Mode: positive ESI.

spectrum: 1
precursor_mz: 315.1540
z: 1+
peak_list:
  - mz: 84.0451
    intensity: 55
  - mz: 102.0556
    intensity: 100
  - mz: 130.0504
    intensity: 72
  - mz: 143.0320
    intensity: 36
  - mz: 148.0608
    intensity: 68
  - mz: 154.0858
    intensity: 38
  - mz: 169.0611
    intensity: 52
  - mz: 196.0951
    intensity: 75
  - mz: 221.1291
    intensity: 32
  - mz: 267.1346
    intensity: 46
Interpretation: Candidate ion formulas, none certain: C14H23N2O6+ 0.73. If right, neutral C14H22N2O6, [M+H]+. If C14H23N2O6+: fragments: 267.1346 C13H19N2O4+, 221.1291 C12H17N2O2+, 169.0611 C7H9N2O3+, 148.0608 C5H10NO4+, 130.0504 C5H8NO3+, 102.0556 C4H8NO2+, 84.0451 C4H6NO+. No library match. RT 264 s.

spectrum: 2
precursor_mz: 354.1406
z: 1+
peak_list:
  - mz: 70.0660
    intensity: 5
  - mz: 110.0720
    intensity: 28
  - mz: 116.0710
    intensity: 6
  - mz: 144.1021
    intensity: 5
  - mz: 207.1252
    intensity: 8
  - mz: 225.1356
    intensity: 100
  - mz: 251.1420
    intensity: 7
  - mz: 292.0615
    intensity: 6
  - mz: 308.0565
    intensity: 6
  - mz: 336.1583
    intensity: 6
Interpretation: Low-mass fragments fit 116.0710 C5H10NO2+, 110.0720 C5H8N3+. Possible markers: 110.0720 (histidine immonium). Candidate ion formulas, none certain: C14H20N5O6+ 0.35. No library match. RT 263 s.

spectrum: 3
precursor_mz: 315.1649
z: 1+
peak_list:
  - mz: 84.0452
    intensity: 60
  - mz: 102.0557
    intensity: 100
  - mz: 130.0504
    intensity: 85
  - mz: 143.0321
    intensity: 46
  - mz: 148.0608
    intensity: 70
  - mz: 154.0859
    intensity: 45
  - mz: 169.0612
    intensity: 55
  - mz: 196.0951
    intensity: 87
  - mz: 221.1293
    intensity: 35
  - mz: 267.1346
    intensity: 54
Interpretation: Low-mass fragments fit 169.0612 C7H9N2O3+, 148.0608 C5H10NO4+, 130.0504 C5H8NO3+, 102.0557 C4H8NO2+, 84.0452 C4H6NO+. Possible markers: 84.0452 (glutamate or glutamine fragment). Formula: undetermined. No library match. RT 265 s.

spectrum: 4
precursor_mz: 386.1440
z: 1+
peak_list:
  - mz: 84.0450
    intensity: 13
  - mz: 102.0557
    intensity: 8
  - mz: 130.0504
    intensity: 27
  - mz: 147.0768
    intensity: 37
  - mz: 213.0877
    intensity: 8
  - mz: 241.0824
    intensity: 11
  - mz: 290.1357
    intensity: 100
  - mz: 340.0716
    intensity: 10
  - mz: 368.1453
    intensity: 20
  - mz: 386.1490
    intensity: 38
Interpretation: Low-mass fragments fit 147.0768 C5H11N2O3+, 130.0504 C5H8NO3+, 102.0557 C4H8NO2+, 84.0450 C4H6NO+. Formula: undetermined. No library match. RT 265 s.

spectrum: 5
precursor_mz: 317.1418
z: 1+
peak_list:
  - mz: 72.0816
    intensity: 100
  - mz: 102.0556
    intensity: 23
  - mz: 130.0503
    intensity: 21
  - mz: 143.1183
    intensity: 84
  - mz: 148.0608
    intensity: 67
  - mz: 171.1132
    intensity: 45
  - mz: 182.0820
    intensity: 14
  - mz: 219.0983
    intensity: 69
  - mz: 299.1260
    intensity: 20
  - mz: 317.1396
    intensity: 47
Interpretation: Low-mass fragments fit 148.0608 C5H10NO4+, 130.0503 C5H8NO3+, 102.0556 C4H8NO2+, 72.0816 C4H10N+. Formula: undetermined. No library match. RT 264 s.

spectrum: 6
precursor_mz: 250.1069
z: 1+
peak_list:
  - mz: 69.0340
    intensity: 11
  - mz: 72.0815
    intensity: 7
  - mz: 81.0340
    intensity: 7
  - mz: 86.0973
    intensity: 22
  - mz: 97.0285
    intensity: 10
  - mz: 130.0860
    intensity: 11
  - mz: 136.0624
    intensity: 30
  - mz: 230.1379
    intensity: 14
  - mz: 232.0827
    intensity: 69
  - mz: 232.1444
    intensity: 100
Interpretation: Ion formula probably C13H16NO4+. Another ion of the same compound would help confirm this. RT 264 s.

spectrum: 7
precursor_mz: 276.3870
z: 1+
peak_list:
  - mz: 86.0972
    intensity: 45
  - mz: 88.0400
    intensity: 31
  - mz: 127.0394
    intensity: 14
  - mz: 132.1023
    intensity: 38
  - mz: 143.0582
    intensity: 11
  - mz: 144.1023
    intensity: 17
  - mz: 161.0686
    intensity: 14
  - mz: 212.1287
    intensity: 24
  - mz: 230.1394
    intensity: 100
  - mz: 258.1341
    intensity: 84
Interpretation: Formula: undetermined. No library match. RT 266 s.

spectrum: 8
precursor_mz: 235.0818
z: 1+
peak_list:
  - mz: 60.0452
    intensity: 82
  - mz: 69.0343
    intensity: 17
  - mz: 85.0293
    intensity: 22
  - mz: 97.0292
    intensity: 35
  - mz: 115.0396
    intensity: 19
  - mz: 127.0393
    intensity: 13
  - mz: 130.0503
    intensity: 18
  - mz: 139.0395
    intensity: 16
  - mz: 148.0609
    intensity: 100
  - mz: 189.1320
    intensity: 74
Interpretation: Low-mass fragments fit 130.0503 C5H8NO3+, 127.0393 C6H7O3+, 115.0396 C5H7O3+, 97.0292 C5H5O2+, 69.0343 C4H5O+. Formula: undetermined. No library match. RT 265 s.

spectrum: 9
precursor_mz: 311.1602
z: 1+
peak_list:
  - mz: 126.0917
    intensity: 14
    assignment: "C7H12NO+"
  - mz: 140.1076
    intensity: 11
    assignment: "C8H14NO+"
  - mz: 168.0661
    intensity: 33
    assignment: "C8H10NO3+"
  - mz: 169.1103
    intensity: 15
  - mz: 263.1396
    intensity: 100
    assignment: "C14H19N2O3+ (loss of CH4O2)"
  - mz: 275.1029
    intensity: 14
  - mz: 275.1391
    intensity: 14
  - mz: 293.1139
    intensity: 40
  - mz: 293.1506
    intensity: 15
    assignment: "C15H21N2O4+ (loss of H2O)"
  - mz: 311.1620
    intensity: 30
    assignment: "C15H23N2O5+ (precursor)"
Interpretation: Ion formula probably C15H23N2O5+. Another ion of the same compound would help confirm this. RT 263 s.

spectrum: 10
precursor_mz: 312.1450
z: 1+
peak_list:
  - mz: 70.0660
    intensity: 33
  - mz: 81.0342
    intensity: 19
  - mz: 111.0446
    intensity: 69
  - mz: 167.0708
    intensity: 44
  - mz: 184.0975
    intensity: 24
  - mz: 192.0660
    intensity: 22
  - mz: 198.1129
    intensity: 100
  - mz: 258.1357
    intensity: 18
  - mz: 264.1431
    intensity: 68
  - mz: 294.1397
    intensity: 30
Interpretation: Precursor loses CH4S to 264.1431. Low-mass fragments fit 111.0446 C6H7O2+, 81.0342 C5H5O+. Formula: undetermined. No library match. RT 263 s.

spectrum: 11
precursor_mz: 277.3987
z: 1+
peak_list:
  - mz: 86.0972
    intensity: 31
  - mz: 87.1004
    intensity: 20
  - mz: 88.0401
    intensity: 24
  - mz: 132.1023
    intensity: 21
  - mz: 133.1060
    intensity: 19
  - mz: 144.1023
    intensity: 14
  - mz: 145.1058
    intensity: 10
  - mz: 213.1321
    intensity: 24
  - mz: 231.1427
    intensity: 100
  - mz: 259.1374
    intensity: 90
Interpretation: Formula: undetermined. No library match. RT 265 s.

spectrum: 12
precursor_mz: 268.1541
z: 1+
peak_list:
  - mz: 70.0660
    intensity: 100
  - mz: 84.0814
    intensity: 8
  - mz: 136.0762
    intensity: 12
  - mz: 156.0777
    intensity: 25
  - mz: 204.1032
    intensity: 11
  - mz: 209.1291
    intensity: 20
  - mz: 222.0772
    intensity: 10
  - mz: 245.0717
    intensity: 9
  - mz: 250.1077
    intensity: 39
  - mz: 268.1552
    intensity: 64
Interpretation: Low-mass fragments fit 136.0762 C8H10NO+, 84.0814 C5H10N+. Formula: undetermined. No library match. RT 265 s.

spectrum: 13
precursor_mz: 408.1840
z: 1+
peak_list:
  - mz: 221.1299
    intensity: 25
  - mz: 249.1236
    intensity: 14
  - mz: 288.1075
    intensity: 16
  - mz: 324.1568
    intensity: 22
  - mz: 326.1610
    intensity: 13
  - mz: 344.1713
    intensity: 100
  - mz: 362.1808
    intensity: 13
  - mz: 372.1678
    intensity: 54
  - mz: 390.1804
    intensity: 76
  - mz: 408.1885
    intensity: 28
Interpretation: Precursor loses CH2O2 to 362.1808. Formula: undetermined. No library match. RT 262 s.

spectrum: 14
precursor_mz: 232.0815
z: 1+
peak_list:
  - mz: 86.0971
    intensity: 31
    assignment: "C5H12N+"
  - mz: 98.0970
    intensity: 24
    assignment: "C6H12N+"
  - mz: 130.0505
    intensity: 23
    assignment: "C5H8NO3+"
  - mz: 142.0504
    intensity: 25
    assignment: "C6H8NO3+ (loss of C3H6O3)"
  - mz: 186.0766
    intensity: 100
    assignment: "C8H12NO4+ (loss of CH2O2)"
  - mz: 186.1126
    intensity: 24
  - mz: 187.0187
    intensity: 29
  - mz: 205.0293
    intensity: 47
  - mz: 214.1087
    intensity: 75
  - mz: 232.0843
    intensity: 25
    assignment: "C9H14NO6+ (precursor)"
Interpretation: Ion formula probably C9H14NO6+. RT 262 s.

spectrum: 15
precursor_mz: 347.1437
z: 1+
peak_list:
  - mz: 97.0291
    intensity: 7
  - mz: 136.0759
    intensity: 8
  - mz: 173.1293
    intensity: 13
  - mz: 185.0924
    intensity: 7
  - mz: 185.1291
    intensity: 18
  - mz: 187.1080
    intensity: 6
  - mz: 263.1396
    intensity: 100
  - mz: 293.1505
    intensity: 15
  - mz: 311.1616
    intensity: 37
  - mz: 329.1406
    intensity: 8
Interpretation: Low-mass fragments fit 173.1293 C8H17N2O2+, 136.0759 C8H10NO+, 97.0291 C5H5O2+. Formula: undetermined. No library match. RT 267 s.

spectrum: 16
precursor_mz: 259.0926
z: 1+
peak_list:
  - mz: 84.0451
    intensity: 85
    assignment: "C4H6NO+"
  - mz: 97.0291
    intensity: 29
    assignment: "C5H5O2+"
  - mz: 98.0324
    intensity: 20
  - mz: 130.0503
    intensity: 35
    assignment: "C5H8NO3+"
  - mz: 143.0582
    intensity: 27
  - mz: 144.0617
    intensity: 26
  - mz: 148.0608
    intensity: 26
    assignment: "C5H10NO4+"
  - mz: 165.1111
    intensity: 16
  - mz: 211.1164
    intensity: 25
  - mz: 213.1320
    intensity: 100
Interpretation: Ion C10H15N2O6+, likely [M+H]+ of C10H14N2O6; structure open. Likely class: Carboxylic acids and derivatives. A better scan would help confirm this. RT 265 s.
Structure candidates, most likely first: 0.12 O=C(O)CCC1N=C(O)C(CCC(=O)O)N=C1O as [M+H]+ | 0.07 PyroGlu-Glu, O=C(O)CCC(NC(=O)C1CCC(=O)N1)C(=O)O as [M+H]+ | 0.05 .gamma.-Glutamyl-L-glutamic Acid, NC(CCC(=O)NC(CCC(=O)O)C(=O)O)C(=O)O as [M+H-H2O]+ | 0.03 Glu-glu, NC(CCC(=O)O)C(=O)NC(CCC(=O)O)C(=O)O as [M+H-H2O]+ | 0.73 something else

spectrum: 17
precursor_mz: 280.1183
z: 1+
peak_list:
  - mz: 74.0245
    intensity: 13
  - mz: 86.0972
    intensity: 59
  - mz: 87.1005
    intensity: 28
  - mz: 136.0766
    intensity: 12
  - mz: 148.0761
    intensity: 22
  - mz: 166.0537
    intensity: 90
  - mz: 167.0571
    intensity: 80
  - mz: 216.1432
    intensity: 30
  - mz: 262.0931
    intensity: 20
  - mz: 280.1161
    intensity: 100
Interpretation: Precursor loses C5H8O4 to 148.0761. Low-mass fragments fit 136.0766 C8H10NO+, 86.0972 C5H12N+, 74.0245 C2H4NO2+. Possible markers: 86.0972 (leucine or isoleucine immonium). Formula: undetermined. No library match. RT 262 s.

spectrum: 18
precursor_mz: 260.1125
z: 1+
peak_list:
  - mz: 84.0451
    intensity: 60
    assignment: "C4H6NO+"
  - mz: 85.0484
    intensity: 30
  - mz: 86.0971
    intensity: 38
    assignment: "C5H12N+"
  - mz: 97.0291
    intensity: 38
    assignment: "C5H5O2+"
  - mz: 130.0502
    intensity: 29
    assignment: "C5H8NO3+"
  - mz: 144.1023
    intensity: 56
    assignment: "C7H14NO2+"
  - mz: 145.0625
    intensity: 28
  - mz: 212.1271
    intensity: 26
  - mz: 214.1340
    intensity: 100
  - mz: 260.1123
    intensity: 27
    assignment: "C11H18NO6+ (precursor)"
Interpretation: Ion C11H18NO6+, likely [M+H]+ of C11H17NO6; structure open. Likely class: Carboxylic acids and derivatives. RT 266 s.

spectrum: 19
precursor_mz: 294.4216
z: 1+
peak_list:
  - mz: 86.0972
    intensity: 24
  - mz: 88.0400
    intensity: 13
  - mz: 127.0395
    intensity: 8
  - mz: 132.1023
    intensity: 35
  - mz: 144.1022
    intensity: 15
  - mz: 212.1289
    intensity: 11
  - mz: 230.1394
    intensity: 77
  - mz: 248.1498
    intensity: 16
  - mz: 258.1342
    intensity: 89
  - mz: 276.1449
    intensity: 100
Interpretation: Low-mass fragments fit 88.0400 C3H6NO2+, 86.0972 C5H12N+. Possible markers: 86.0972 (leucine or isoleucine immonium). Formula: undetermined. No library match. RT 266 s.

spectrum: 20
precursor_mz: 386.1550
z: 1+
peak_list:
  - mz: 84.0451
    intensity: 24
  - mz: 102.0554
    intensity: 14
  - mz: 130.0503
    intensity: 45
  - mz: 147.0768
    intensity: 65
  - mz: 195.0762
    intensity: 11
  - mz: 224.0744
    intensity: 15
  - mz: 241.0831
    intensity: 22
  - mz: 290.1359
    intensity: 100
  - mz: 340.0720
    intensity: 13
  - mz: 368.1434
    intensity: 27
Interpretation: Candidate ion formulas, none certain: C16H24N3O8+ 0.62. If C16H24N3O8+: peaks explained: 290.1359 C11H20N3O6+, 241.0831 C10H13N2O5+, 147.0768 C5H11N2O3+, 130.0503 C5H8NO3+, 102.0554 C4H8NO2+, 84.0451 C4H6NO+. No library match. RT 264 s.

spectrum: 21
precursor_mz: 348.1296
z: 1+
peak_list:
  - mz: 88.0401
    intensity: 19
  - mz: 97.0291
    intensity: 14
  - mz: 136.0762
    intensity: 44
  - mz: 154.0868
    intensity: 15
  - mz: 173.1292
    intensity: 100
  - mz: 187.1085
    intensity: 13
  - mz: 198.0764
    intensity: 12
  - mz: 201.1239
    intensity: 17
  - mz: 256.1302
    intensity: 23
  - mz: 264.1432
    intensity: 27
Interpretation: Candidate ion formulas, none certain: C15H18N5O5+ 0.66. If right, neutral C15H17N5O5, [M+H]+. If C15H18N5O5+: main product ions: 198.0764 C9H12NO4+, 154.0868 C8H12NO2+, 136.0762 C8H10NO+, 97.0291 C5H5O2+, 88.0401 C3H6NO2+. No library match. RT 262 s.

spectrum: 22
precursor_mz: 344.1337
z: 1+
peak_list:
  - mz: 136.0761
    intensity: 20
    assignment: "C8H10NO+"
  - mz: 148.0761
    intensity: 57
    assignment: "C9H10NO+"
  - mz: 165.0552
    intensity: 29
    assignment: "C9H9O3+"
  - mz: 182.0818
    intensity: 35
    assignment: "C9H12NO3+"
  - mz: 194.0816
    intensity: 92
    assignment: "C10H12NO3+"
  - mz: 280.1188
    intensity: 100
    assignment: "C14H18NO5+ (loss of CH2O2 + H2O)"
  - mz: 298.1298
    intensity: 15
    assignment: "C14H20NO6+ (loss of CH2O2)"
  - mz: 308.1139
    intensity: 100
    assignment: "C15H18NO6+ (loss of 2 H2O)"
  - mz: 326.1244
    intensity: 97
    assignment: "C15H20NO7+ (loss of H2O)"
  - mz: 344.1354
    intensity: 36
    assignment: "C15H22NO8+ (precursor)"
Interpretation: Likely N-Fructosyl tyrosine, O=C(O)C(Cc1ccc(O)cc1)NCC1(O)OC(CO)C(O)C1O or a close isomer (C15H21NO8, [M+H]+). Likely class: Carboxylic acids and derivatives. RT 266 s.
Structure candidates for C15H21NO8 [M+H]+, most likely first: 0.26 N-Fructosyl tyrosine, O=C(O)C(Cc1ccc(O)cc1)NCC1(O)OC(CO)C(O)C1O | 0.15 N-(1-deoxy-fructopyranos-1-yl)-tyrosine betaine, O=C(O)C(Cc1ccc(O)cc1)NCC1(O)OCC(O)C(O)C1O | 0.03 O=C(O)C(Cc1ccc(O)cc1)NCC(=O)C(O)C(O)C(O)CO | 0.56 something else

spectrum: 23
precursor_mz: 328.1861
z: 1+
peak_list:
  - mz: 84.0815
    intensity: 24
    assignment: "C5H10N+"
  - mz: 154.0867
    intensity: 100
    assignment: "C8H12NO2+"
  - mz: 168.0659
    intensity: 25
    assignment: "C8H10NO3+"
  - mz: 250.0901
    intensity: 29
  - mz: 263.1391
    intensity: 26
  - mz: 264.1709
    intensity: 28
    assignment: "C14H22N3O2+ (loss of CH2O2 + H2O)"
  - mz: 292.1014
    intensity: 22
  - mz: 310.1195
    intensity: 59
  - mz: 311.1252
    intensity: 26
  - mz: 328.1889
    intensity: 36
    assignment: "C15H26N3O5+ (precursor)"
Interpretation: Ion formula probably C15H26N3O5+. RT 266 s.

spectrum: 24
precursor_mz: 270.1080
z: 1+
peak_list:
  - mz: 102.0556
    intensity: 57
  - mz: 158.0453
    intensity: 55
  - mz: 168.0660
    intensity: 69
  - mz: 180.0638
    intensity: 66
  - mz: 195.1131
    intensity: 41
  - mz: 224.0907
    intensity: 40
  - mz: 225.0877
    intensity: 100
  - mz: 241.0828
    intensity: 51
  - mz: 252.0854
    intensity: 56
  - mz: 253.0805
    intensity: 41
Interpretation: Precursor loses CH3NO to 225.0877. Low-mass fragments fit 168.0660 C8H10NO3+, 158.0453 C6H8NO4+, 102.0556 C4H8NO2+. Formula: undetermined. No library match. RT 262 s.

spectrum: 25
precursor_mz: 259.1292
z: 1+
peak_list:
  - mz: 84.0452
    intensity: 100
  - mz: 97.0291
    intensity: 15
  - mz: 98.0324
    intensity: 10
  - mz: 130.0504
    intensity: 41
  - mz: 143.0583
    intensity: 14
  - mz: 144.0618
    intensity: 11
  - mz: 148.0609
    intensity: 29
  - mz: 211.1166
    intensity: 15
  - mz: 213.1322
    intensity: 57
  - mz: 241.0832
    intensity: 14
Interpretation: Low-mass fragments fit 148.0609 C5H10NO4+, 130.0504 C5H8NO3+, 97.0291 C5H5O2+, 84.0452 C4H6NO+. Possible markers: 84.0452 (glutamate or glutamine fragment). Formula: undetermined. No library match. RT 262 s.

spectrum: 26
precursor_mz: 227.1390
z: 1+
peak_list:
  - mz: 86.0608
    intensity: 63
    assignment: "C4H8NO+"
  - mz: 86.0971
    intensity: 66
    assignment: "C5H12N+"
  - mz: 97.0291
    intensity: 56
    assignment: "C5H5O2+"
  - mz: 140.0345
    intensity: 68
    assignment: "C6H6NO3+ (loss of C5H13N)"
  - mz: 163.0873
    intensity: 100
    assignment: "C9H11N2O+ (loss of C2H8O2)"
  - mz: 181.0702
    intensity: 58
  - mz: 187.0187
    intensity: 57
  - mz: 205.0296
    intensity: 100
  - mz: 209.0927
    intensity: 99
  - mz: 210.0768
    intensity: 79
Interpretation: Ion C11H19N2O3+, likely [M+H]+ of C11H18N2O3; structure open. RT 265 s.

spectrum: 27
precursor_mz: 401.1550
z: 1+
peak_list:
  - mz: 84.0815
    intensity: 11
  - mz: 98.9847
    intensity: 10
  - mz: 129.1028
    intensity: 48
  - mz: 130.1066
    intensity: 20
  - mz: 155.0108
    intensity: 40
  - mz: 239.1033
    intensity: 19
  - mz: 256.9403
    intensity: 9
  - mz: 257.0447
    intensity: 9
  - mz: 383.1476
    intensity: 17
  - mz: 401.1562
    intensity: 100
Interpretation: Precursor loses C6H10O5 to 239.1033. Low-mass fragments fit 129.1028 C6H13N2O+, 84.0815 C5H10N+. Possible markers: 84.0815 (lysine or pipecolate immonium). Formula: undetermined. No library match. RT 262 s.

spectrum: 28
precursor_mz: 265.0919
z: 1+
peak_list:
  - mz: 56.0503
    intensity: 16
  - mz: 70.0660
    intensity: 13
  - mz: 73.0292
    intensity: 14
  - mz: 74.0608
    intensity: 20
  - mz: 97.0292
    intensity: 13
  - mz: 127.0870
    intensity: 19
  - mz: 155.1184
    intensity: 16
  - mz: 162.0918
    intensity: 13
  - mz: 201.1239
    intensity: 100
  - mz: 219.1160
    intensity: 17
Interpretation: Low-mass fragments fit 127.0870 C6H11N2O+, 97.0292 C5H5O2+, 74.0608 C3H8NO+, 73.0292 C3H5O2+. Formula: undetermined. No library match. RT 263 s.

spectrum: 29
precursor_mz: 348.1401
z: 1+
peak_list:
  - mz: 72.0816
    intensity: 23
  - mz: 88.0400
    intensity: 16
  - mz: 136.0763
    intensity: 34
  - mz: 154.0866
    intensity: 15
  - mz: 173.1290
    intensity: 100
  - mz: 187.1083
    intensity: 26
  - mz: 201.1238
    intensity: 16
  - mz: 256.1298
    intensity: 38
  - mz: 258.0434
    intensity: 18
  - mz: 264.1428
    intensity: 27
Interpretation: Candidate ion formulas, none certain: C13H22N3O8+ 0.74. If right, neutral C13H21N3O8, [M+H]+. If C13H22N3O8+: peaks explained: 256.1298 C11H18N3O4+, 201.1238 C9H17N2O3+, 187.1083 C8H15N2O3+, 173.1290 C8H17N2O2+, 154.0866 C8H12NO2+, 136.0763 C8H10NO+, 88.0400 C3H6NO2+, 72.0816 C4H10N+. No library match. RT 266 s.

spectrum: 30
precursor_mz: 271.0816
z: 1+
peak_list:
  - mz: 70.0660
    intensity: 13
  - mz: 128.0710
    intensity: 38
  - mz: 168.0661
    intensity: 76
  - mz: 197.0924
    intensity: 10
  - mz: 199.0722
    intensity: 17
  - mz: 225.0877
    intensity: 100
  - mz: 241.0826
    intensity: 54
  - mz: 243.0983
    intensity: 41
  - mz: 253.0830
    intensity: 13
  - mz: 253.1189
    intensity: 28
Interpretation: Low-mass fragments fit 168.0661 C8H10NO3+, 128.0710 C6H10NO2+, 70.0660 C4H8N+. Formula: undetermined. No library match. RT 263 s.

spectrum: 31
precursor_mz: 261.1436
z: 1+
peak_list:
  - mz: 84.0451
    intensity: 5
    assignment: "C4H6NO+"
  - mz: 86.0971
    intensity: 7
    assignment: "C5H12N+"
  - mz: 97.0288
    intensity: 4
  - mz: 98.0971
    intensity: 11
    assignment: "C6H12N+"
  - mz: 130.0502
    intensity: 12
    assignment: "C5H8NO3+"
  - mz: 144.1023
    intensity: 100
    assignment: "C7H14NO2+"
  - mz: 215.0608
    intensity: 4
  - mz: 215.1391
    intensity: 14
    assignment: "C10H19N2O3+ (loss of CH2O2)"
  - mz: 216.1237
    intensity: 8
    assignment: "C10H18NO4+ (loss of CH3NO)"
  - mz: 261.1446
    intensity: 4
    assignment: "C11H21N2O5+ (precursor)"
Interpretation: Ion C11H21N2O5+, likely [M+H]+ of C11H20N2O5; structure open. Likely class: Carboxylic acids and derivatives. RT 263 s.

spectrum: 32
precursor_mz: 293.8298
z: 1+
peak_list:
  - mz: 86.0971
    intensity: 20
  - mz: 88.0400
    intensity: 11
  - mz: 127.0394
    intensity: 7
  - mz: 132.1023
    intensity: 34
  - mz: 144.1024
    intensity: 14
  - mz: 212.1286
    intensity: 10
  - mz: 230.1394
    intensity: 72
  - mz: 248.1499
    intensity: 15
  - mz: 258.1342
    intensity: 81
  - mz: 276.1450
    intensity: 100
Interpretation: Low-mass fragments fit 88.0400 C3H6NO2+, 86.0971 C5H12N+. Possible markers: 86.0971 (leucine or isoleucine immonium). Formula: undetermined. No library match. RT 263 s.

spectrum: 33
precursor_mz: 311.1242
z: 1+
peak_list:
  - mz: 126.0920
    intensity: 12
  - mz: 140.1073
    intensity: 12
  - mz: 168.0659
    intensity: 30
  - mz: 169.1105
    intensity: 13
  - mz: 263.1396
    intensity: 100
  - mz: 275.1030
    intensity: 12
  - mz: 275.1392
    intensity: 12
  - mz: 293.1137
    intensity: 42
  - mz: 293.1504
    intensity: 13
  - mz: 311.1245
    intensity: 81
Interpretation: Candidate ion formulas, none certain: C14H19N2O6+ 0.81. If right, neutral C14H18N2O6, [M+H]+. If C14H19N2O6+: fragments: 293.1137 C14H17N2O5+, 275.1030 C14H15N2O4+, 168.0659 C8H10NO3+, 140.1073 C8H14NO+, 126.0920 C7H12NO+. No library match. RT 263 s.

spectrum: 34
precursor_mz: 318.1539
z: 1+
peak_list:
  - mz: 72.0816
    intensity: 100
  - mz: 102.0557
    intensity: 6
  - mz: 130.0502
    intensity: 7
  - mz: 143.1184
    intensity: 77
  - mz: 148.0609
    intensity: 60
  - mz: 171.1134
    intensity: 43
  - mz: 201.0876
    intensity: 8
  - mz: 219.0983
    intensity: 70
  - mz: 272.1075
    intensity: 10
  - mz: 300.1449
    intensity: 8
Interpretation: Low-mass fragments fit 171.1134 C8H15N2O2+, 148.0609 C5H10NO4+, 143.1184 C7H15N2O+, 130.0502 C5H8NO3+, 102.0557 C4H8NO2+, 72.0816 C4H10N+. Formula: undetermined. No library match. RT 264 s.

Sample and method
Source given for the study: cereal vinegar sediment (food)
Instrument: Q Exactive HF-X
Study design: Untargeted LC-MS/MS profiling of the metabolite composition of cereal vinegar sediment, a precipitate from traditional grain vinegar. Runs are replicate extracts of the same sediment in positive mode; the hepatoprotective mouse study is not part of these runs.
Extract: 80% methanol
Material: cereal vinegar sediment
Method: positive mode, HSS T3, Q Exactive HF-X
Data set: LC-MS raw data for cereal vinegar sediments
